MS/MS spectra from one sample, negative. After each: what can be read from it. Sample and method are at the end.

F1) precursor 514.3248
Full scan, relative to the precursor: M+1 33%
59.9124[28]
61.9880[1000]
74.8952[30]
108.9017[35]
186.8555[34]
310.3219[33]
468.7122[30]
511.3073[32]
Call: Candidate ion formulas, none certain: C23H48NO11- 0.11. Eluted at 1.6 min. Energy setting: 35.

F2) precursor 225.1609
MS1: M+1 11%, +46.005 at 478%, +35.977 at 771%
59.0136[1000] C2H3O2-
64.9657[149]
102.9876[131]
112.1378[142]
149.9863[186]
149.9995[159]
225.1602[419] C12H21N2O2- (precursor)
Call: C12H21N2O2-; most likely C12H22N2O2 as [M-H]-. No structure assigned. Eluted at 1.6 min. Energy setting: 35.

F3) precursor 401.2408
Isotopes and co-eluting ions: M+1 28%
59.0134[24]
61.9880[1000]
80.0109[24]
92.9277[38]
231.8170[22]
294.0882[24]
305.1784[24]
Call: Candidate ion formulas, none certain: C18H33N4O6- 0.60. Eluted at 1.6 min. Energy setting: 35.

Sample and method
Organism or sample type: Vibrio cholerae
Acquired on: Thermo Fusion Orbitrap
Study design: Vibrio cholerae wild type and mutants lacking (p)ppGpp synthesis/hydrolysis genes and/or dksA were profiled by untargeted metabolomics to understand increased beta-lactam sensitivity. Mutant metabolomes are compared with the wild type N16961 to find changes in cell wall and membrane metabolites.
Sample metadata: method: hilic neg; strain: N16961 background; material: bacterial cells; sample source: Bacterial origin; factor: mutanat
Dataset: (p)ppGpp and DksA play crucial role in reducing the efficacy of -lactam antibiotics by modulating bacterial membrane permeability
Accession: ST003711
